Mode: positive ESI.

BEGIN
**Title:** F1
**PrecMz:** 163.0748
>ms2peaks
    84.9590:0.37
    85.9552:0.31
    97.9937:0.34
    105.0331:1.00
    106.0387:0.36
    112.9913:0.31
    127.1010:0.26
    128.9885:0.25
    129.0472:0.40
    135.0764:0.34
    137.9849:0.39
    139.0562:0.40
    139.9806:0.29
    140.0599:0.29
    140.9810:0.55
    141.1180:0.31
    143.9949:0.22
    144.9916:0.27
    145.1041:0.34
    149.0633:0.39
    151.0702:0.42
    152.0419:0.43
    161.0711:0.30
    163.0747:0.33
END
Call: Ion formula probably C10H11O2+. This scan alone may not settle the call. Much of the strong signal is not assigned to this ion. RT 4.1 min.

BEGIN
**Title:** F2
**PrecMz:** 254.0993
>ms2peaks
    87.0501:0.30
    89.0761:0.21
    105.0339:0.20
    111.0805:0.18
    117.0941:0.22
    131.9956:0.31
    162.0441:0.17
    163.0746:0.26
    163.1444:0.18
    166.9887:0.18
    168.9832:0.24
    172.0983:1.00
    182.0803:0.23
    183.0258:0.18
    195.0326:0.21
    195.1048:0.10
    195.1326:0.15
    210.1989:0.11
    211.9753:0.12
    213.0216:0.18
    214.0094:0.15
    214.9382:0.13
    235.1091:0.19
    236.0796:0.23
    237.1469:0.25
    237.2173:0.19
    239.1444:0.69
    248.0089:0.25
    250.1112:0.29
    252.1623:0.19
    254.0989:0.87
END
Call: Ion formula probably C10H17NNaO5+. This scan alone may not settle the call. Much of the strong signal is not assigned to this ion. RT 4.1 min.

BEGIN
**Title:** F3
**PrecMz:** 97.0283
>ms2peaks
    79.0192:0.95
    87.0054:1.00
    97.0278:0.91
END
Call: Ion formula probably C5H5O2+. May be an in-source fragment. RT 4.1 min.

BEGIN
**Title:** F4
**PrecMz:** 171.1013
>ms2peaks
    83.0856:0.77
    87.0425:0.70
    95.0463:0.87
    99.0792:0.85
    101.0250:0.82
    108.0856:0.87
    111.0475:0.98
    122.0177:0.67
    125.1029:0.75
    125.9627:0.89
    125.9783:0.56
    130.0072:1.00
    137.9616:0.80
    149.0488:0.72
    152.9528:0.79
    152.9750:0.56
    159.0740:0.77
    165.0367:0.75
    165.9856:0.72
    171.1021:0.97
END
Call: Composition C9H15O3+; not identified further. This scan alone may not settle the call. Much of the strong signal is not assigned to this ion. RT 4.1 min.

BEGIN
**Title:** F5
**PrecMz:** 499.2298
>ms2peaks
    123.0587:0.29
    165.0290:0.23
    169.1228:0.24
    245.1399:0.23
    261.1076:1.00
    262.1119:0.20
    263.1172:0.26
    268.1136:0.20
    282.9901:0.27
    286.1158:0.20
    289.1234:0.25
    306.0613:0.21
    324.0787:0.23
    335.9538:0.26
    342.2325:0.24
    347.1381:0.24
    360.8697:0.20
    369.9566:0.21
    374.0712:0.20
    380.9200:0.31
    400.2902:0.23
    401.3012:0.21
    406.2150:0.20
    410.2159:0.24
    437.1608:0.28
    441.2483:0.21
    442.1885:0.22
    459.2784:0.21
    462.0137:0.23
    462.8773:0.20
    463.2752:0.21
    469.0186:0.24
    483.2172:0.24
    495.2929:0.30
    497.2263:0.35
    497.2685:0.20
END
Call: Ion formula probably C26H36NaO8+. This scan alone may not settle the call. Much of the strong signal is not assigned to this ion. RT 4.2 min.

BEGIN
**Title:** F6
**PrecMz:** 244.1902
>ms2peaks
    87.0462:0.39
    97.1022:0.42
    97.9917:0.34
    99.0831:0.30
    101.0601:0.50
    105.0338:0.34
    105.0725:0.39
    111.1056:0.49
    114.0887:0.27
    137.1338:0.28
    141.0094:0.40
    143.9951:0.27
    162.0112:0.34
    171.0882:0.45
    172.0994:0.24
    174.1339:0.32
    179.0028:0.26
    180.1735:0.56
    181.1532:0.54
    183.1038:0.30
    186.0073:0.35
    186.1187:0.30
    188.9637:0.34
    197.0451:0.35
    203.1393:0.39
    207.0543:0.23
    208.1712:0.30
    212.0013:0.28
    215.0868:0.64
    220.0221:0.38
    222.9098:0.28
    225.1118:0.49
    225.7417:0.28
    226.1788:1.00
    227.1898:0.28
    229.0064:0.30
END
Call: Ion formula probably C13H26NO3+. Much of the strong signal is not assigned to this ion. RT 4.2 min.

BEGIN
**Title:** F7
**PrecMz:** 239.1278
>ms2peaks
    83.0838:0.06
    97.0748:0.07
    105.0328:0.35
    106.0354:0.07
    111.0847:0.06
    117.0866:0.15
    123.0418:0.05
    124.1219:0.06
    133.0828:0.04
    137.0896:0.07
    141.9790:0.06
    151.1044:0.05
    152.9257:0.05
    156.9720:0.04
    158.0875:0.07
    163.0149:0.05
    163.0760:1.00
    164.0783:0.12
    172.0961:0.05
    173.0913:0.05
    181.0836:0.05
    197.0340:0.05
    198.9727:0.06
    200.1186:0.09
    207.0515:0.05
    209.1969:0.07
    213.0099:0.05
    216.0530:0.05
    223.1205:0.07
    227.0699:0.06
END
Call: C13H19O4+; most likely C13H18O4 as [M+H]+. No structure assigned. Class: Benzene and substituted derivatives. RT 4.2 min.
Ranked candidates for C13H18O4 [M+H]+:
- 1-(2-hydroxypropoxy)propan-2-yl benzoate, CC(O)COCC(C)OC(=O)c1ccccc1: 0.38
- 1-(1-hydroxypropan-2-yloxy)propan-2-yl benzoate, CC(CO)OCC(C)OC(=O)c1ccccc1: 0.12
- something else: 0.50
Annotated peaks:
- 163.0760 = C10H11O2+ (loss of C3H8O2)
- 105.0328 = C7H5O+ (loss of C6H14O3)

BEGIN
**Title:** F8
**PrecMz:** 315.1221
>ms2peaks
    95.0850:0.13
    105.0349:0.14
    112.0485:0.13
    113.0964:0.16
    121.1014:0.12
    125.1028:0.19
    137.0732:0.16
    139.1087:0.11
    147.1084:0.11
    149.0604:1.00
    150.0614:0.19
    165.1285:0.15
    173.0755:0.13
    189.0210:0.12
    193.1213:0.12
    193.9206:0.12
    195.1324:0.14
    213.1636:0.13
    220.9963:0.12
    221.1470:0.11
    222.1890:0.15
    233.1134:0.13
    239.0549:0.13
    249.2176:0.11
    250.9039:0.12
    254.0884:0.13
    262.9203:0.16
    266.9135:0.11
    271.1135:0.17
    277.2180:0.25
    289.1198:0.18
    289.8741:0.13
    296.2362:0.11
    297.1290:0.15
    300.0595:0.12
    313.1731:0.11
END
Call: Composition C18H19O5+; not identified further. This scan alone may not settle the call. Much of the strong signal is not assigned to this ion. RT 4.2 min.

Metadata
Organism: Homo sapiens
MS platform: maXis (Bruker Daltonics maXis series)
Preparation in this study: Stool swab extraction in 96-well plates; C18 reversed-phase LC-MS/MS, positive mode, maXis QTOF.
Sample metadata: material: human stool
Dataset: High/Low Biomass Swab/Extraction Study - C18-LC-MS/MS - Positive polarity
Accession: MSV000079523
